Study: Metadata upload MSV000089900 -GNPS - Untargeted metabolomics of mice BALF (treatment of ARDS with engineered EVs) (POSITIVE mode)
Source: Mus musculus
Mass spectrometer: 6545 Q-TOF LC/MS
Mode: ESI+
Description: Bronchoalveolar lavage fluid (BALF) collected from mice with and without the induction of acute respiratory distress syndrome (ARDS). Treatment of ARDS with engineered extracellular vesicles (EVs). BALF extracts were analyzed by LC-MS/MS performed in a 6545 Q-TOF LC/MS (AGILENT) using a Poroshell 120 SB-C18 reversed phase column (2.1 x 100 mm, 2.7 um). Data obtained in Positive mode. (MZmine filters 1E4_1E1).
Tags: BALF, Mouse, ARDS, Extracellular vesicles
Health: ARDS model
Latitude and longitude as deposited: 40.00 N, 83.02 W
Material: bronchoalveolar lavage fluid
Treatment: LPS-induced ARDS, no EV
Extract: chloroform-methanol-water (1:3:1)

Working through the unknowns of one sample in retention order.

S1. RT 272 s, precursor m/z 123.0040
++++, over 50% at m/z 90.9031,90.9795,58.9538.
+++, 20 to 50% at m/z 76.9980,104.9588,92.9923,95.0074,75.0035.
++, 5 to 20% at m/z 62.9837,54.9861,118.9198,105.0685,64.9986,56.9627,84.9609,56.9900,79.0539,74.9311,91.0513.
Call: Reads as inorganic or metal-containing ion. This scan alone may not settle the call.

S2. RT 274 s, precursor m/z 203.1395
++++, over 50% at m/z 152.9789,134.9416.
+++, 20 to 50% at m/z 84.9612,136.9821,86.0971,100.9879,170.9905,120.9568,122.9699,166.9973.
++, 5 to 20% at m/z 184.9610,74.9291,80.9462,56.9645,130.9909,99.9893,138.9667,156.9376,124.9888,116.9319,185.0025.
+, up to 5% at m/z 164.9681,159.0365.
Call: The ion is C9H19N2O3+. This scan alone may not settle the call. Much of the strong signal is not assigned to this ion.

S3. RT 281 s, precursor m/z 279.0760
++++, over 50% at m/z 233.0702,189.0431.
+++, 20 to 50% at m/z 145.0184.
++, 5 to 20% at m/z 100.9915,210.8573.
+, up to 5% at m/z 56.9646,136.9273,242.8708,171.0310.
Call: Reads as metal adduct ion.

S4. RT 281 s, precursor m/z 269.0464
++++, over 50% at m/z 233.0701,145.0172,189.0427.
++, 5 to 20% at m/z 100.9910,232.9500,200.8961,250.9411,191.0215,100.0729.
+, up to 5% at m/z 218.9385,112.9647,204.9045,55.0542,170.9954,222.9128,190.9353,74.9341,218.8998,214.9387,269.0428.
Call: Reads as metal adduct ion.

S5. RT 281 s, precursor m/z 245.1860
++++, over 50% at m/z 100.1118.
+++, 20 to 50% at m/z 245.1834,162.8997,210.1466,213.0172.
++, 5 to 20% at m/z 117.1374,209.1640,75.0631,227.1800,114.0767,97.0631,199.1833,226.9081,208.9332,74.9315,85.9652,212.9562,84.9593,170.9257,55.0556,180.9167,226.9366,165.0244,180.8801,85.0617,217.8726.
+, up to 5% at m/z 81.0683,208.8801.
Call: Best ion formula, uncertain: C12H25N2O3+. This scan alone may not settle the call.

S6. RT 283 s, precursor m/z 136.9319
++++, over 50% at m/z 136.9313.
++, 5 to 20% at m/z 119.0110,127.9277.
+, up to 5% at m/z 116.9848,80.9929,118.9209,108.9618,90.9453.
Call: Reads as inorganic or metal-containing ion.

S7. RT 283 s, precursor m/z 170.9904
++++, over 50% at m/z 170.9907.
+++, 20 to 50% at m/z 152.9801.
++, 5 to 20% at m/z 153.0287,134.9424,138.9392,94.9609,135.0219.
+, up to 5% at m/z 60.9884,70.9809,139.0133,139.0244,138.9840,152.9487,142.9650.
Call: Ion C4H4NaO6+, likely [M+Na]+ of C4H4O6; structure open.

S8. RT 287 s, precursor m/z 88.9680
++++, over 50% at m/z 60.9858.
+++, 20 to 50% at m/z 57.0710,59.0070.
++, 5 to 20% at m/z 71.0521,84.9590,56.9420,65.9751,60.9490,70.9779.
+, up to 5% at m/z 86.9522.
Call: Reads as inorganic or metal-containing ion.

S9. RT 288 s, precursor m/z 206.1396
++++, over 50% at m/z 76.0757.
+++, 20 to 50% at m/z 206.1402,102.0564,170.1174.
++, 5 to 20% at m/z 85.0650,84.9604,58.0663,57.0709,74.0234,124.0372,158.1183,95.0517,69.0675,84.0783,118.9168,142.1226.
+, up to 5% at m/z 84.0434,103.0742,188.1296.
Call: [M+H]+ of C9H19NO4; best candidate, uncertain: Dexpanthenol, CC(C)(CO)C(O)C(=O)NCCCO. This scan alone may not settle the call.
Peaks: 206.1402 C9H20NO4+ precursor; 170.1174 C9H16NO2+ (2 H2O lost); 158.1183 C8H16NO2+ (CH4O2 lost); 142.1226 C8H16NO+ (CH2O2 + H2O lost); 85.0650 C5H9O+ (C4H11NO3 lost); 76.0757 C3H10NO+ (C6H10O3 lost); 74.0234 C2H4NO2+ (C7H16O2 lost); 57.0709 C4H9+ (C5H11NO4 lost)
Structure candidates for C9H19NO4 [M+H]+, most likely first: Dexpanthenol, CC(C)(CO)C(O)C(=O)NCCCO: 60%; 2,3-dihydroxy-N-(3-hydroxypropyl)-3-methylpentanamide, CCC(C)(O)C(O)C(=O)NCCCO: 5%; 2,4-dihydroxy-2-(3-hydroxypropylamino)-3,3-dimethylbutanal, CC(C)(CO)C(O)(C=O)NCCCO: 4%; something else: 31%

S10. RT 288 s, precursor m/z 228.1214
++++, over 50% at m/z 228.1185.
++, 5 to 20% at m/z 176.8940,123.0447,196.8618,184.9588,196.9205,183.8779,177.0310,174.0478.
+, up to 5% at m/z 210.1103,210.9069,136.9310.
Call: Losses from the precursor: H2O to 210.1103. No confident formula. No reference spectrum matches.

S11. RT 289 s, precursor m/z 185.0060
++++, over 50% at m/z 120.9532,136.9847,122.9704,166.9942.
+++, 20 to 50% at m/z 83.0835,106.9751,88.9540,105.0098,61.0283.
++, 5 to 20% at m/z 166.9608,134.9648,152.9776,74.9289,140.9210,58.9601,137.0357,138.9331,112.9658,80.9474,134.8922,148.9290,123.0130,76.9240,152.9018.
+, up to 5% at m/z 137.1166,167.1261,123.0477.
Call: Reads as inorganic or metal-containing ion.

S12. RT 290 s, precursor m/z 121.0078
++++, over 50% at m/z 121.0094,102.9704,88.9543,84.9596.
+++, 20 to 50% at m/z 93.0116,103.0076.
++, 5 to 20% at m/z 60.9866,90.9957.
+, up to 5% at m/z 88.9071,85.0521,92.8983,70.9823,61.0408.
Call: Reads as inorganic or metal-containing ion.

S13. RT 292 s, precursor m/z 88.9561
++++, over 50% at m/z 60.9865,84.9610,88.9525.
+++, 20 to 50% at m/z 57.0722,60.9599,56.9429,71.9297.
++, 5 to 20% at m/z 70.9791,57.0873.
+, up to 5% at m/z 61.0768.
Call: Reads as inorganic or metal-containing ion.

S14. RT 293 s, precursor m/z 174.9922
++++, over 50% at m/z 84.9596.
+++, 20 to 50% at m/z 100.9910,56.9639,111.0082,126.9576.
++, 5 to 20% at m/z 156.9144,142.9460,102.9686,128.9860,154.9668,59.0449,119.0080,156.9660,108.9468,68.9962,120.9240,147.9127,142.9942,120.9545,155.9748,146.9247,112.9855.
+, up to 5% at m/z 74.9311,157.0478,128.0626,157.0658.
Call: Reads as inorganic or metal-containing ion.

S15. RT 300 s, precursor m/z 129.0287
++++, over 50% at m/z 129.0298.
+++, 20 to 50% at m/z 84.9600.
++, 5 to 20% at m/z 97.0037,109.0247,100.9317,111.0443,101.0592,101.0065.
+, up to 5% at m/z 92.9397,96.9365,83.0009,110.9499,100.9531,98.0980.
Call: Reads as inorganic or metal-containing ion. This scan alone may not settle the call.
